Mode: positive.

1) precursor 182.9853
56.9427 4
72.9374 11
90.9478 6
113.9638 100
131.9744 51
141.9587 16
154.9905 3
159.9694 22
Reads as inorganic or metal-containing ion. (p = 0.80). tR 377 s.

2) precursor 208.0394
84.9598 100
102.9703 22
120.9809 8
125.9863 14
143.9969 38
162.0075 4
Probably not a sample metabolite as such: calcium adduct ion, CaC7H10N3O2+. (p = 0.80). tR 378 s.

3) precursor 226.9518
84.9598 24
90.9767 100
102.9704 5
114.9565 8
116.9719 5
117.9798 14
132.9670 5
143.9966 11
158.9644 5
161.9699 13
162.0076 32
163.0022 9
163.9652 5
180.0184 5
Reads as inorganic or metal-containing ion. (p = 0.80). tR 378 s.

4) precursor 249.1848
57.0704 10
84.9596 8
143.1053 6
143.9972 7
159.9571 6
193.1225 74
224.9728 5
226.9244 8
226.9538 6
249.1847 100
Peaks explained: 193.1225 C12H17O2+, 57.0704 C4H9+. [M+H]+ of C16H24O2; best candidate, uncertain: 3',5'-Bis(tert-butyl)-4'-hydroxyacetophenone, CC(=O)c1cc(C(C)(C)C)c(O)c(C(C)(C)C)c1. (p = 0.58). tR 378 s.
Chance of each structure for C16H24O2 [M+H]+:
0.58 3',5'-Bis(tert-butyl)-4'-hydroxyacetophenone, CC(=O)c1cc(C(C)(C)C)c(O)c(C(C)(C)C)c1
0.42 none of these

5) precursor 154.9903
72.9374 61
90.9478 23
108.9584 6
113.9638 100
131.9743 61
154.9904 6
Reads as inorganic or metal-containing ion. (p = 0.80). tR 379 s.

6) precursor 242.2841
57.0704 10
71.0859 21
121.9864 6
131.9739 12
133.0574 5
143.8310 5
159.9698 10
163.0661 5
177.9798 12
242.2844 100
The ion is C16H36N+. A better scan would help confirm this. tR 380 s.

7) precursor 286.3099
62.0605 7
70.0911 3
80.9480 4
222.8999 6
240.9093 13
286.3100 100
The ion is C18H40NO+. A better scan would help confirm this. tR 381 s.

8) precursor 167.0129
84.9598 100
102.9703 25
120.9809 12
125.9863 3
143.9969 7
Reads as inorganic or metal-containing ion. (p = 0.80). tR 382 s.

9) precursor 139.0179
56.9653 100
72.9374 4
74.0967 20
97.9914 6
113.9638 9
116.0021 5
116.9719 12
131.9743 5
Reads as inorganic or metal-containing ion. (p = 0.80). tR 382 s.

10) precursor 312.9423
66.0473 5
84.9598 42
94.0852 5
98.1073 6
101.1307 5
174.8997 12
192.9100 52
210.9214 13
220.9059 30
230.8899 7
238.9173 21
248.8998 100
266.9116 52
Reads as inorganic or metal-containing ion. (p = 0.80). tR 383 s.

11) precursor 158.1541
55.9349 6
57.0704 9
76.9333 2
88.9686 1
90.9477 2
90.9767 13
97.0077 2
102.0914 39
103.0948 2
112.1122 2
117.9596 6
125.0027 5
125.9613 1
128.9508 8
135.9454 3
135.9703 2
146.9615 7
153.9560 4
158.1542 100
C9H20NO+; most likely C9H19NO as [M+H]+. No structure assigned. (p = 0.88). tR 389 s.
Chance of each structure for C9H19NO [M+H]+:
0.06 3-methyl-N-(2-methylpropyl)butanamide, CC(C)CNC(=O)CC(C)C
0.06 N-(2-methylpropyl)pentanamide, CCCCC(=O)NCC(C)C
0.05 N,N-dibutylformamide, CCCCN(C=O)CCCC
0.83 none of these

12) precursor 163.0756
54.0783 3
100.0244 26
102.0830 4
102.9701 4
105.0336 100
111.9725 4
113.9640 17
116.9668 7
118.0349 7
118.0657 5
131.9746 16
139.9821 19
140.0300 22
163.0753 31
The ion is C10H11O2+. tR 390 s.

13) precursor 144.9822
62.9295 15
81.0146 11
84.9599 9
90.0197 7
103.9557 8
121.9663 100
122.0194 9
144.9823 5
Reads as inorganic or metal-containing ion. (p = 0.80). tR 391 s.

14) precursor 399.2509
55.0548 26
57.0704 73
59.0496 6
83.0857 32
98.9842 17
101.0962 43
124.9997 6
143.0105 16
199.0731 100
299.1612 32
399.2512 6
Likely Tri(butoxyethyl)phosphate, CCCCOCCOP(=O)(OCCOCCCC)OCCOCCCC (C18H39O7P, [M+H]+). Likely class: Organic phosphoric acids and derivatives. (p = 0.86). tR 392 s.
Chance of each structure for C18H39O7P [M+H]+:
0.86 Tri(butoxyethyl)phosphate, CCCCOCCOP(=O)(OCCOCCCC)OCCOCCCC
0.14 none of these

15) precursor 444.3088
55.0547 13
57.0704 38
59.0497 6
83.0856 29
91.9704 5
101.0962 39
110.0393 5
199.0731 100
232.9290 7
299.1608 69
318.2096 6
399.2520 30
Peaks explained: 299.1608 C12H28O6P+, 199.0731 C6H16O5P+, 101.0962 C6H13O+. C20H47NO7P+; most likely C20H43O7P as [M+NH4]+. No structure assigned. Likely class: Organic phosphoric acids and derivatives. (p = 0.87). tR 392 s.

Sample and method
Sample metadata: a blank or control run
